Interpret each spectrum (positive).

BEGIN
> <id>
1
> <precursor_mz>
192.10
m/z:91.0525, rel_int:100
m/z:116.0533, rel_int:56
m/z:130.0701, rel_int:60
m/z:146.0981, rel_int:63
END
Likely inorganic or metal-containing ion. This scan alone may not settle the call. Confidence 0.78. Elutes at 560 s.

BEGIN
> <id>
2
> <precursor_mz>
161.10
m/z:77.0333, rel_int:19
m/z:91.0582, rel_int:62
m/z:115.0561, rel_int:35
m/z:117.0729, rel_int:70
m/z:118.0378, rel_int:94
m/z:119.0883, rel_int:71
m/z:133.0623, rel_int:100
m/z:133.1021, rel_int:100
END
Likely inorganic or metal-containing ion. This scan alone may not settle the call. Confidence 0.78. Elutes at 561 s.

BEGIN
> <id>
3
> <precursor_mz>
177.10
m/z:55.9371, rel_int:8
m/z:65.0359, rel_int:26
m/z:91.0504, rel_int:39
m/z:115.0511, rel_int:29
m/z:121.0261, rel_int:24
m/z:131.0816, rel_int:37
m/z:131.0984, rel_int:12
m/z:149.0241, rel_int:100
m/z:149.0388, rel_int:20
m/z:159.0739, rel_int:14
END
Likely inorganic or metal-containing ion. This scan alone may not settle the call. Confidence 0.78. Elutes at 561 s.

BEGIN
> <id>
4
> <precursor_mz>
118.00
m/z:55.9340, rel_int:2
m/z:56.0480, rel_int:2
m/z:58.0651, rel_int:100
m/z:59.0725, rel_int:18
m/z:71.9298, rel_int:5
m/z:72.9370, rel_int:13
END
Likely inorganic or metal-containing ion. This scan alone may not settle the call. Confidence 0.78. Elutes at 561 s.

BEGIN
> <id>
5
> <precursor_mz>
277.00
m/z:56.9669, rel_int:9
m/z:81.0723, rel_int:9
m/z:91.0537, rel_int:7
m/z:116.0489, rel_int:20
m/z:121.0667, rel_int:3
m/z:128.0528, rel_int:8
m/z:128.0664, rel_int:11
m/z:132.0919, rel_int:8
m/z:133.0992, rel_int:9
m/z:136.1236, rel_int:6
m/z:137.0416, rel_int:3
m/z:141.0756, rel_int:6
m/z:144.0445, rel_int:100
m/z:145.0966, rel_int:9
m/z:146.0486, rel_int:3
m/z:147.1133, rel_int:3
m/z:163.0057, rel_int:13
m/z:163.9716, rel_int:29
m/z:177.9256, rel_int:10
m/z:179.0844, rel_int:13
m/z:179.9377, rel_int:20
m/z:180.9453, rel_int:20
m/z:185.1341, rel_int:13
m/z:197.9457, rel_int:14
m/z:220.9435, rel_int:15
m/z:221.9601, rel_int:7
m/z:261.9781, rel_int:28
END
Likely inorganic or metal-containing ion. This scan alone may not settle the call. Confidence 0.78. Elutes at 561 s.

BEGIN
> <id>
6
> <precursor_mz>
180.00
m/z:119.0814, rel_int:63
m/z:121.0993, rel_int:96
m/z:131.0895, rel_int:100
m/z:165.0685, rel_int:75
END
Likely inorganic or metal-containing ion. This scan alone may not settle the call. Confidence 0.78. Elutes at 561 s.

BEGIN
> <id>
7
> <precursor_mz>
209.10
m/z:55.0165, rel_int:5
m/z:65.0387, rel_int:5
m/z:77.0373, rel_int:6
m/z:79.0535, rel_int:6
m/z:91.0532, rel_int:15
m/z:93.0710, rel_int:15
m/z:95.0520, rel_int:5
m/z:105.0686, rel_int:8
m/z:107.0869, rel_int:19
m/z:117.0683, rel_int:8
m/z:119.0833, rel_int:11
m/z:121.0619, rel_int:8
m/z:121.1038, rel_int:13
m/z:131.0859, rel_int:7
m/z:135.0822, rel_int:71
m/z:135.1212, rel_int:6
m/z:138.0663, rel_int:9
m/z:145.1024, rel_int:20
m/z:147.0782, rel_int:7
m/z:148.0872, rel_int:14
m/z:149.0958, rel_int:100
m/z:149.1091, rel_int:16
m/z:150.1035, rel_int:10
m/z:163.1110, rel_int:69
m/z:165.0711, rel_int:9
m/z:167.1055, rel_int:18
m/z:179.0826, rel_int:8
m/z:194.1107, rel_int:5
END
Likely inorganic or metal-containing ion. This scan alone may not settle the call. Confidence 0.78. Elutes at 562 s.

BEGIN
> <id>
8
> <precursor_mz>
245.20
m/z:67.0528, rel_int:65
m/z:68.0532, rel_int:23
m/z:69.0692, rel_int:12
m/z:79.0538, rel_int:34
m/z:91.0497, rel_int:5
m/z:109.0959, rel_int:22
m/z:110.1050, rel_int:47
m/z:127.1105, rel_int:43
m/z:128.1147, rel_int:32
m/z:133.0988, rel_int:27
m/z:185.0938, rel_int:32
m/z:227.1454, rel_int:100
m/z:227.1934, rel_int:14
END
Likely inorganic or metal-containing ion. This scan alone may not settle the call. Confidence 0.78. Elutes at 562 s.

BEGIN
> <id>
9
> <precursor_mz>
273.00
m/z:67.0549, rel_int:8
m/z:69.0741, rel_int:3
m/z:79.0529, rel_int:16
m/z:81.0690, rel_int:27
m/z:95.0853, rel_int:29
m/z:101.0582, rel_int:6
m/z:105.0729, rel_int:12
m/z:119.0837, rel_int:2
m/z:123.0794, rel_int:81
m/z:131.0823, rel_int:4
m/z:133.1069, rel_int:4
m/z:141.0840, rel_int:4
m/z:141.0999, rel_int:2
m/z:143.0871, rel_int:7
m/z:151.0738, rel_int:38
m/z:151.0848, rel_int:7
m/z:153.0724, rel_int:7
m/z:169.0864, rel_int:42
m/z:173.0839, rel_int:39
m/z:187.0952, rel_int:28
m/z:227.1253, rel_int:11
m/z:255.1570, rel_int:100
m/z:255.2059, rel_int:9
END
Likely inorganic or metal-containing ion. This scan alone may not settle the call. Confidence 0.78. Elutes at 562 s.

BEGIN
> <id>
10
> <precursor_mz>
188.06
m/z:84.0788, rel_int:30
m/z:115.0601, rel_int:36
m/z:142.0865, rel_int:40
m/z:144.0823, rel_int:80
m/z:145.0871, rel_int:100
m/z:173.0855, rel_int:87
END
Likely inorganic or metal-containing ion. This scan alone may not settle the call. Confidence 0.78. Elutes at 562 s.

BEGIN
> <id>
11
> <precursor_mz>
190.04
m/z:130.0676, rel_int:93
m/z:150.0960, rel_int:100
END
Likely inorganic or metal-containing ion. This scan alone may not settle the call. Confidence 0.78. Elutes at 563 s.

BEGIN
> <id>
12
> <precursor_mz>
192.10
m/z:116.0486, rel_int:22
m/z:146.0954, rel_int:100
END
Likely inorganic or metal-containing ion. This scan alone may not settle the call. Confidence 0.78. Elutes at 563 s.

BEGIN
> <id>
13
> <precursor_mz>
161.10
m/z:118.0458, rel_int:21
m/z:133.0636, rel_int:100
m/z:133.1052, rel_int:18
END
Likely inorganic or metal-containing ion. This scan alone may not settle the call. Confidence 0.78. Elutes at 563 s.

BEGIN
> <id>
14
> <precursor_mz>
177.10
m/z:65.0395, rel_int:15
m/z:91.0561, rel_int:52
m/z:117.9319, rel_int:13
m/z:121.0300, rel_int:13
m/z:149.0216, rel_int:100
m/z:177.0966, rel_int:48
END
Likely inorganic or metal-containing ion. This scan alone may not settle the call. Confidence 0.78. Elutes at 563 s.

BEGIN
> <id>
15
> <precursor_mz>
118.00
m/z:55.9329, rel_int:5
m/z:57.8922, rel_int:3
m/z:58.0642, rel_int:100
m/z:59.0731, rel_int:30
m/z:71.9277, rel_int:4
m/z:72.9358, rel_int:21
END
Likely inorganic or metal-containing ion. This scan alone may not settle the call. Confidence 0.78. Elutes at 564 s.

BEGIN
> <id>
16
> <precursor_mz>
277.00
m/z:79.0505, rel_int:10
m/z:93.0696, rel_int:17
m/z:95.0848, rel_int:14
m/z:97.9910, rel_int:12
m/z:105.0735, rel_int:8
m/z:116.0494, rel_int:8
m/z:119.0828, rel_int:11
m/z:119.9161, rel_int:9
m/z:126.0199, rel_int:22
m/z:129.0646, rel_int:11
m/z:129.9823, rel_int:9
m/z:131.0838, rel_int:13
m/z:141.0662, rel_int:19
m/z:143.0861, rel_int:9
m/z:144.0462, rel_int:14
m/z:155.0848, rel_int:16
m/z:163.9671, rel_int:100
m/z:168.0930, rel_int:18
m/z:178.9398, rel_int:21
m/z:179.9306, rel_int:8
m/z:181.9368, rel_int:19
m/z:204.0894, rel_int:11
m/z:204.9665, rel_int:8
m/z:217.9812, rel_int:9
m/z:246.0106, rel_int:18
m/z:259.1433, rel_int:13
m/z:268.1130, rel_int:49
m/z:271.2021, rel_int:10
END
Likely inorganic or metal-containing ion. This scan alone may not settle the call. Confidence 0.78. Elutes at 564 s.

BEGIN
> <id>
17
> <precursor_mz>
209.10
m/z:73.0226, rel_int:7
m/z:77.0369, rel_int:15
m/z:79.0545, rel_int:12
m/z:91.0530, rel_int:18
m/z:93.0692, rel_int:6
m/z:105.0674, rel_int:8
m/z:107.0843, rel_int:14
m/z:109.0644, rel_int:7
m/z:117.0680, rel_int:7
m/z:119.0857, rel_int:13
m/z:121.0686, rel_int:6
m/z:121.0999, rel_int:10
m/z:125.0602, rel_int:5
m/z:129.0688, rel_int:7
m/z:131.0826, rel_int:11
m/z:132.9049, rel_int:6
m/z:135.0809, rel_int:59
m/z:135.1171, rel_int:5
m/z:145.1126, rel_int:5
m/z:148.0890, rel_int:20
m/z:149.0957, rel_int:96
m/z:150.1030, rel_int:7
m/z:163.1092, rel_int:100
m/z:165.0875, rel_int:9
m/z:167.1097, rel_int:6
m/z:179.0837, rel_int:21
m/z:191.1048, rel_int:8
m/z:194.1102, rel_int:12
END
Likely inorganic or metal-containing ion. This scan alone may not settle the call. Confidence 0.78. Elutes at 564 s.

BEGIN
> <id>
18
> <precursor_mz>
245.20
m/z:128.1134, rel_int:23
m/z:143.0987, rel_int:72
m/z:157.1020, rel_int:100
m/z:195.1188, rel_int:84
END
Likely inorganic or metal-containing ion. This scan alone may not settle the call. Confidence 0.78. Elutes at 564 s.

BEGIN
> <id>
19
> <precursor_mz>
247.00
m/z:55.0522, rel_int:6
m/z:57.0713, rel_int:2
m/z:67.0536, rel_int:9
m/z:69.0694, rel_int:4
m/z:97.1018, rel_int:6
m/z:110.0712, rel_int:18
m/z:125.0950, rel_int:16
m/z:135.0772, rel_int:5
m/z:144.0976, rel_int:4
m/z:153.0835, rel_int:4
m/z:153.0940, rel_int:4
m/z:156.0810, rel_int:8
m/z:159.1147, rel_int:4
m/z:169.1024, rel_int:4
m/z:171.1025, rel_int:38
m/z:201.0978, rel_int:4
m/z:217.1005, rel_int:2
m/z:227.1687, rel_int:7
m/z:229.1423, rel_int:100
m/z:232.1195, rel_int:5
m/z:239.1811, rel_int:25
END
No confident formula. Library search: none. Elutes at 564 s.

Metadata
Sample origin: Mus musculus
Mass spectrometer: ABI Sciex 5600 TripleTOF
Material: serum
Genotype: Ahr heterozygous (Ahr+/-)
Treatment: none (chow diet)
Sample: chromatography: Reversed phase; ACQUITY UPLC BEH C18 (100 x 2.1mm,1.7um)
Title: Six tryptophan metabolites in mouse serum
